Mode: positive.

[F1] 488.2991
strong (>30%): 488.300 [C28H42NO6+ precursor]
medium (5-30%): 74.097 [C4H12N+] 119.083 135.082 415.214 [C24H31O6+ loss of C4H11N]
weak (<5%): 119.088 281.142
Result: Best ion formula, uncertain: C28H42NO6+. The call may need more than this one scan. Retention 0.6 min.

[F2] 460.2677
strong (>30%): 119.085 [C9H11+] 415.211 [C24H31O6+ loss of C2H7N] 460.268 [C26H38NO6+ precursor]
medium (5-30%): 135.080 [C9H11O+] 281.138 [C15H21O5+]
weak (<5%): 107.086 [C8H11+] 147.065 295.118 451.126
Result: Best ion formula, uncertain: C26H38NO6+. Retention 0.6 min.

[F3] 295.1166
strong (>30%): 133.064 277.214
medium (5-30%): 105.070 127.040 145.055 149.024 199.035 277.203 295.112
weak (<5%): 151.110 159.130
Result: The ion is C15H19O6+. This scan alone may not settle the call. Retention 0.6 min.

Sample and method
Species: Homo sapiens
Study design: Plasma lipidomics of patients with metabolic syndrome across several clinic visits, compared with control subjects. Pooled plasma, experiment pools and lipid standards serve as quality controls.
Material: plasma
Clinical group: metabolic syndrome
Time: visit 4
Dataset: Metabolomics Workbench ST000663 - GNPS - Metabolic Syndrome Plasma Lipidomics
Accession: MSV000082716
